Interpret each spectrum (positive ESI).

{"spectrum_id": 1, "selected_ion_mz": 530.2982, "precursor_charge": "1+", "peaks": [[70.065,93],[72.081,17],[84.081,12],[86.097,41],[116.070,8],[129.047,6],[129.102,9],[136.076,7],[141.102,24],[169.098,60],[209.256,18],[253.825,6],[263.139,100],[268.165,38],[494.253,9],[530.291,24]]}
Likely formula C27H39N5O6 ([M+H]+, ion C27H40N5O6+). Class: Polypeptides. Elutes at 9.5 min. Collision energy 30.
Annotated peaks: 70.065 = C4H8N+ | 72.081 = C4H10N+ | 84.081 = C5H10N+ | 86.097 = C5H12N+ | 116.070 = C5H10NO2+ | 129.102 = C6H13N2O+ | 136.076 = C8H10NO+ | 141.102 = C7H13N2O+ | 169.098 = C8H13N2O2+ | 263.139 = C14H19N2O3+ | 268.165 = C13H22N3O3+

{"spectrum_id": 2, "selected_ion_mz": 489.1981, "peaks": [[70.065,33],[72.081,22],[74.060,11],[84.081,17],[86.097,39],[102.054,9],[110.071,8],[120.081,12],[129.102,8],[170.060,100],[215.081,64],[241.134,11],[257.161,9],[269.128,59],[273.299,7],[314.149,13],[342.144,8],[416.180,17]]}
By mass alone: 129.102 C6H13N2O+, 120.081 C8H10N+, 110.071 C5H8N3+, 86.097 C5H12N+, 84.081 C5H10N+, 74.060 C3H8NO+, 72.081 C4H10N+, 70.065 C4H8N+. Ranked ion formulas (unconfirmed): C23H29N4O8+ 0.27. Elutes at 9.5 min. Collision energy 30.

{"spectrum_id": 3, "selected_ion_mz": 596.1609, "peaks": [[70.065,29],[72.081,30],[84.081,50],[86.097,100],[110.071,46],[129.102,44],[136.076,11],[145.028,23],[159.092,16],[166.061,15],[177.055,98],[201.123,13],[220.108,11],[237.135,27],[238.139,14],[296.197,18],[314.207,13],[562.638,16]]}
Best ion formula, uncertain: C26H30NO15+. The spectrum may be mixed. Elutes at 9.5 min. Collision energy 30.
Annotated peaks: 145.028 = C9H5O2+ | 177.055 = C10H9O3+

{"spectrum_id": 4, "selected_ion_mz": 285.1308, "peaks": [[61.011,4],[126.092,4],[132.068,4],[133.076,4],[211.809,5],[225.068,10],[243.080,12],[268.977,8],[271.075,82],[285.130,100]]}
Composition C12H22NaO6+; not identified further. Another ion of the same compound would help confirm this. Elutes at 9.6 min. Collision energy 30.

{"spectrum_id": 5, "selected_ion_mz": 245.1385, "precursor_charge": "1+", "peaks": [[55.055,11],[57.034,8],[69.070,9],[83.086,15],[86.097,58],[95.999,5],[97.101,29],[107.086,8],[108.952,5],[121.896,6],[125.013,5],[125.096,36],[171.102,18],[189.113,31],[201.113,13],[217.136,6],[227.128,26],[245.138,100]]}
Neutral losses: H2O to 227.128, C6H10O5 to 83.086. By mass alone: 171.102 C9H15O3+, 125.096 C8H13O+, 107.086 C8H11+, 97.101 C7H13+, 86.097 C5H12N+, 83.086 C6H11+, 69.070 C5H9+, 57.034 C3H5O+, 55.055 C4H7+. Elutes at 9.6 min. Collision energy 30.

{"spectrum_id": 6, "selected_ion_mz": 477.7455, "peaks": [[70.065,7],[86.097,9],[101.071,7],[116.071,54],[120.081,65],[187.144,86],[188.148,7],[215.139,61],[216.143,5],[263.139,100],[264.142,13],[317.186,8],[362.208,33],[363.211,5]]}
By mass alone: 120.081 C8H10N+, 116.071 C5H10NO2+, 101.071 C4H9N2O+, 86.097 C5H12N+, 70.065 C4H8N+. The spectrum may be mixed. Elutes at 9.6 min. Collision energy 30.

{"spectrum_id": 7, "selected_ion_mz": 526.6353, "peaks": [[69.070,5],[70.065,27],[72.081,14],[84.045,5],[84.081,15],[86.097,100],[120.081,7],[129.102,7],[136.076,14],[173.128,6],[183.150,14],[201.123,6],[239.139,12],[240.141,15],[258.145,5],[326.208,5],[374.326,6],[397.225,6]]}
By mass alone: 173.128 C8H17N2O2+, 136.076 C8H10NO+, 129.102 C6H13N2O+, 120.081 C8H10N+, 86.097 C5H12N+, 84.081 C5H10N+, 84.045 C4H6NO+, 72.081 C4H10N+, 70.065 C4H8N+, 69.070 C5H9+. The spectrum may be mixed. Elutes at 9.6 min. Collision energy 30.

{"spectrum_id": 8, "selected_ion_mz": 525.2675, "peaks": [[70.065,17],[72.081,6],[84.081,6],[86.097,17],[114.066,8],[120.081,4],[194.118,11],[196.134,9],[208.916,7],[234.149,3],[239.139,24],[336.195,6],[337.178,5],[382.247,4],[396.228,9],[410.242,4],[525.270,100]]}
By mass alone: 120.081 C8H10N+, 114.066 C4H8N3O+, 86.097 C5H12N+, 84.081 C5H10N+, 72.081 C4H10N+, 70.065 C4H8N+. Elutes at 9.6 min. Collision energy 30.

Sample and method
MS platform: Thermo Q Exactive Orbitrap
Run type: pooled QC
Run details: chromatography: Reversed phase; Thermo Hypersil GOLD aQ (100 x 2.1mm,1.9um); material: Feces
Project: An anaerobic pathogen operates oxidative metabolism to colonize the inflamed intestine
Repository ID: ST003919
